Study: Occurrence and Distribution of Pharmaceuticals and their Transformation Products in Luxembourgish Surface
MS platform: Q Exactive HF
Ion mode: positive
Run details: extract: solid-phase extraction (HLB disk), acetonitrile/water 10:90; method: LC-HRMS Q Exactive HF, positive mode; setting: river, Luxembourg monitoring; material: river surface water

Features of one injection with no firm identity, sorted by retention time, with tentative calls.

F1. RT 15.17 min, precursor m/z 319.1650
148.0758 100 C9H10NO+
166.0864 94 C9H12NO2+
194.0814 85 C10H12NO3+
219.0588 52
301.1409 30
227.2201 28
273.1459 28
91.0543 27 C7H7+
231.1377 22 C15H19O2+
301.1786 20
273.1637 20
255.1377 19
92.0576 16
226.2163 16
259.1320 15 C16H19O3+
245.1537 14 C16H21O2+
213.1276 14 C15H17O+
89.0598 13
Interpretation: Likely formula C17H22N2O4 ([M+H]+, ion C17H23N2O4+).

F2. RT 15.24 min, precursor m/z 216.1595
198.2219 100
198.1492 93 C11H20NO2+
135.1169 21 C10H15+
153.1281 18 C10H17O+
152.1437 16 C10H18N+
170.1542 14 C10H20NO+
69.0700 12 C5H9+
83.0857 11 C6H11+
216.1605 8 C11H22NO3+ (precursor)
97.1014 8 C7H13+
88.0759 8 C4H10NO+
199.0456 7
188.1071 7
199.1323 6 C11H19O3+
188.1158 6
130.1231 5 C7H16NO+
198.0914 5
174.1360 5
Interpretation: Likely formula C11H21NO3 ([M+H]+, ion C11H22NO3+).

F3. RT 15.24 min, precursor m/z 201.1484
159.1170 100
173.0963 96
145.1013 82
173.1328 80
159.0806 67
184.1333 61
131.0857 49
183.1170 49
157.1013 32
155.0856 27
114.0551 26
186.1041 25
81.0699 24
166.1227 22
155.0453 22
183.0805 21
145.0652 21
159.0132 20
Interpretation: Ion formula probably C11H21O3+. This ion alone may not settle the call.

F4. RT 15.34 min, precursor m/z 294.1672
294.1677 100 C14H25NNaO4+ (precursor)
277.2164 62
179.1433 34 C12H19O+
165.1277 25 C11H17O+
57.0701 10 C4H9+
113.0963 9 C7H13O+
151.1120 7 C10H15O+
95.0493 7 C6H7O+
85.1013 7 C6H13+
109.1013 7 C8H13+
147.1171 6 C11H15+
127.1120 6 C8H15O+
83.0856 5 C6H11+
259.2058 5
93.0701 5 C7H9+
121.1014 5 C9H13+
81.0700 5 C6H9+
133.1014 4 C10H13+
Interpretation: Likely formula C14H25NO4 ([M+Na]+, ion C14H25NNaO4+). This ion alone may not settle the call.

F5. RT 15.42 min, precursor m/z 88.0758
88.0758 100 C4H10NO+ (precursor)
70.0652 25 C4H8N+
60.0810 12 C3H10N+
72.9982 9
58.0654 4 C3H8N+
56.0497 3 C3H6N+
60.0446 2 C2H6NO+
71.0493 1 C4H7O+
61.0108 1
Interpretation: Likely formula C4H9NO ([M+H]+, ion C4H10NO+).
Possible structures for C4H9NO [M+H]+ (probability): 6% 3-iminobutan-2-ol, CC(=N)C(C)O; 6% 4-iminobutan-2-ol, CC(O)CC=N; 5% 4-iminobutan-1-ol, N=CCCCO; 83% not listed

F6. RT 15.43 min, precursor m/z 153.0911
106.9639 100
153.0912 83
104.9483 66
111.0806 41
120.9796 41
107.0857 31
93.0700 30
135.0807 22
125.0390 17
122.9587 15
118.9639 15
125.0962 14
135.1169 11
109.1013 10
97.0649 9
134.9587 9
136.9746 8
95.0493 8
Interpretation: The ion is C9H13O2+.

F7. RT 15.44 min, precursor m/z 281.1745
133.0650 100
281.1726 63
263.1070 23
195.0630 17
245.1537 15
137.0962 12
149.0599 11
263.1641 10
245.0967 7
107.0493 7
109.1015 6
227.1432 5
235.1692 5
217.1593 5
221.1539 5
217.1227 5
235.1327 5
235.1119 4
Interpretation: Losses from the precursor: H2O to 263.1641, 2 H2O to 245.1537. Formula candidates: C16H25O4+ (score 0.88, explains 78%). If C16H25O4+: peaks explained: 263.1641 C16H23O3+, 245.1537 C16H21O2+, 235.1692 C15H23O2+, 235.1327 C14H19O3+, 227.1432 C16H19O+, 221.1539 C14H21O2+, 217.1593 C15H21O+, 217.1227 C14H17O2+, 149.0599 C9H9O2+, 137.0962 C9H13O+, 133.0650 C9H9O+, 109.1015 C8H13+, 107.0493 C7H7O+. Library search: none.

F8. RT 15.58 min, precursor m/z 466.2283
69.0337 100 C4H5O+
155.0705 43 C8H11O3+
87.0442 19 C4H7O2+
173.0812 14 C8H13O4+
191.0918 8 C8H15O5+
105.0548 5 C4H9O3+
259.1177 4
89.0598 2
109.0650 1
100.1120 1
413.1962 1
Interpretation: [M+NH4]+ of C20H32O11; best candidate, uncertain: CC(O)CC(=O)OC(C)CC(=O)OC(C)CC(=O)OC(C)CC(=O)OC(C)CC(=O)O. Class: Carboxylic acids and derivatives.
Possible structures for C20H32O11 [M+NH4]+ (probability): 68% CC(O)CC(=O)OC(C)CC(=O)OC(C)CC(=O)OC(C)CC(=O)OC(C)CC(=O)O; 32% not listed
